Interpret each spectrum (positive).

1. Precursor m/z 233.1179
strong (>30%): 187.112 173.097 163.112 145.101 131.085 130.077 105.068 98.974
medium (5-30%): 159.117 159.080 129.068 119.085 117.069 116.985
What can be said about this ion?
C14H17O3+; most likely C14H16O3 as [M+H]+. No structure assigned. Observed at 3.6 min.
Peaks:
  105.068 C8H9+
  117.069 C9H9+
  119.085 C9H11+
  130.077 C10H10+•
  131.085 C10H11+
  145.101 C11H13+ (loss of C3H4O3)
  159.080 C11H11O+ (loss of C3H6O2)
  159.117 C12H15+ (loss of C2H2O3)
  163.112 C11H15O+ (loss of C3H2O2)
  187.112 C13H15O+ (loss of CH2O2)

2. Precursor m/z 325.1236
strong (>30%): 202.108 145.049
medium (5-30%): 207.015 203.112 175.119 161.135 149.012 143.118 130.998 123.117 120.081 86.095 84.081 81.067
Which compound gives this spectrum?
By mass alone: 143.118 C7H15N2O+, 123.117 C9H15+, 120.081 C8H10N+, 86.095 C5H12N+, 84.081 C5H10N+. Often a marker: 86.095 (leucine or isoleucine immonium); isomers are possible. No formula scored well. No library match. Observed at 3.0 min.

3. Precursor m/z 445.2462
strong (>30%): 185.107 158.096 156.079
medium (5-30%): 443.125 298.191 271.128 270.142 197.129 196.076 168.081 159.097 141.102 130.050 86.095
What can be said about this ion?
C23H33N4O5+; most likely C23H32N4O5 as [M+H]+. No structure assigned. Observed at 3.4 min.
Peaks:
  86.095 C5H12N+
  130.050 C5H8NO3+
  141.102 C7H13N2O+
  158.096 C11H12N+
  168.081 C12H10N+
  185.107 C12H13N2+
  196.076 C13H10NO+
  197.129 C10H17N2O2+
  270.142 C12H20N3O4+
  271.128 C12H19N2O5+
  298.191 C18H24N3O+
Ranked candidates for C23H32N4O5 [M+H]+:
  CC(C)CC(NC(=O)C1Cc2c([nH]c3ccccc23)C(C)N1)C(=O)NC(C(=O)O)C(C)O (in silico) (0.11)
  something else (0.89)

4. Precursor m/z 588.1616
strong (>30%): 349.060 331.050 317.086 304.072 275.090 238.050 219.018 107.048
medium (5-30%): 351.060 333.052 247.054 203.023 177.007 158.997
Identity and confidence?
Formula candidates: C21H36NO14P2+ 0.21. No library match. Observed at 3.5 min.

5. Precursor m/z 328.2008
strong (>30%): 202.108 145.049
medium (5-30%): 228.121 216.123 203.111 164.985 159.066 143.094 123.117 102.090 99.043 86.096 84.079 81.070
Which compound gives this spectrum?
By mass alone: 123.117 C9H15+, 86.096 C5H12N+, 81.070 C6H9+. No formula scored well. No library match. Observed at 3.2 min.

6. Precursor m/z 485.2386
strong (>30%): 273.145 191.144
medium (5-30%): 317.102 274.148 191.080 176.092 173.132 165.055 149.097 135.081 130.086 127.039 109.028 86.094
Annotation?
Tentative composition C24H37O10+. Observed at 3.3 min.
Peaks:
  109.028 C6H5O2+
  127.039 C6H7O3+
  149.097 C10H13O+
  165.055 C9H9O3+
  173.132 C13H17+
  191.144 C13H19O+

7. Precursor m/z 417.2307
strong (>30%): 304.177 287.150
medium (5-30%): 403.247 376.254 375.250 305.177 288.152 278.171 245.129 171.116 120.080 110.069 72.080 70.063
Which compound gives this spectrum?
By mass alone: 120.080 C8H10N+, 72.080 C4H10N+. Often a marker: 120.080 (phenylalanine immonium); isomers are possible. No formula scored well. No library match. Observed at 3.2 min.

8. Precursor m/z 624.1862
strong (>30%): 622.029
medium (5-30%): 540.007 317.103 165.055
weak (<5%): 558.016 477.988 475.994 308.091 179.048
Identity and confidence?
Tentative composition C27H34N3O12S+. Much of the strong signal is not assigned to this ion. Observed at 3.0 min.

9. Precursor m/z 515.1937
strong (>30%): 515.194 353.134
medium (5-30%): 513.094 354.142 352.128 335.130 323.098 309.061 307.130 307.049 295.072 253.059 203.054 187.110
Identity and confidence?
Precursor loses C6H12O6 to 335.130. No formula scored well. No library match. Observed at 3.3 min.

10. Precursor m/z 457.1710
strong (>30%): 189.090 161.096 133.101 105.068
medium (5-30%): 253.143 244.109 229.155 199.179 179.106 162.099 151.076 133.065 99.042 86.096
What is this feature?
Precursor loses C12H20O10 to 133.065. By mass alone: 133.101 C10H13+, 86.096 C5H12N+. Often a marker: 86.096 (leucine or isoleucine immonium); isomers are possible. No formula scored well. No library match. Observed at 3.7 min.

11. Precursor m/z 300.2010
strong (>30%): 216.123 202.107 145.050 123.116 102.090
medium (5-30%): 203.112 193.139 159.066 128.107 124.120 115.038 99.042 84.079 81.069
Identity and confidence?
Reads as magnesium adduct ion (MgC12H31NO4Na+). Observed at 3.0 min.

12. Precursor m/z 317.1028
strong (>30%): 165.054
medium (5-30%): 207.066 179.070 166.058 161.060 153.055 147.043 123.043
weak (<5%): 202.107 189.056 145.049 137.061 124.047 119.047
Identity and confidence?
C17H17O6+; most likely C17H16O6 as [M+H]+. No structure assigned. Observed at 3.2 min.
Peaks:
  123.043 C7H7O2+
  147.043 C9H7O2+
  153.055 C8H9O3+
  161.060 C10H9O2+
  165.054 C9H9O3+
  179.070 C10H11O3+

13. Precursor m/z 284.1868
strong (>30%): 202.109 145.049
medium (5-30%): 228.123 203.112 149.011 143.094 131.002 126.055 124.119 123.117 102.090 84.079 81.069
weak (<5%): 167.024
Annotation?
By mass alone: 126.055 C6H8NO2+, 123.117 C9H15+. No formula scored well. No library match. Observed at 3.0 min.

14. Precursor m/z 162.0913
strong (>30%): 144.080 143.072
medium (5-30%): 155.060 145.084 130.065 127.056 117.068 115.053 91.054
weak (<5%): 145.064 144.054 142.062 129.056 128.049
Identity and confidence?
[M+H]+ of C10H11NO, probably Indole-3-ethanol, OCCc1c[nH]c2ccccc12. Observed at 3.4 min.
Peaks:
  91.054 C7H7+ (loss of C3H5NO)
  115.053 C9H7+ (loss of CH5NO)
  128.049 C9H6N+ (loss of CH6O)
  130.065 C9H8N+ indolylmethyl (quinolinium)
  143.072 C10H9N+•
  144.080 C10H10N+ (loss of H2O)
  145.064 C10H9O+ (loss of NH3)
Ranked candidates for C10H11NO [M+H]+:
  Indole-3-ethanol, OCCc1c[nH]c2ccccc12 (0.77)
  something else (0.23)

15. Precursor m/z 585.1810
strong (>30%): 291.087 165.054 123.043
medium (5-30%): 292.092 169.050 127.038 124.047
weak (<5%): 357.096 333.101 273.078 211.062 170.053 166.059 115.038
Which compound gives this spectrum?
Tentatively 3-hydroxyphloretin 2'-O-xylosylglucoside, O=C(CCc1ccc(O)c(O)c1)c1c(O)cc(O)cc1OC1OC(COC2OCC(O)C(O)C2O)C(O)C(O)C1O or a related isomer (C26H32O15, [M+H]+). Observed at 3.2 min.
Peaks:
  115.038 C5H7O3+
  123.043 C7H7O2+
  127.038 C6H7O3+
  165.054 C9H9O3+
  169.050 C8H9O4+
  291.087 C15H15O6+

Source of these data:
Source: Malus domestica
MS platform: maXis
Sample: strain: Newtown Pippin; extract: ethanol-water (9:1); method: maXis Impact HD, C18, positive; material: apple cider
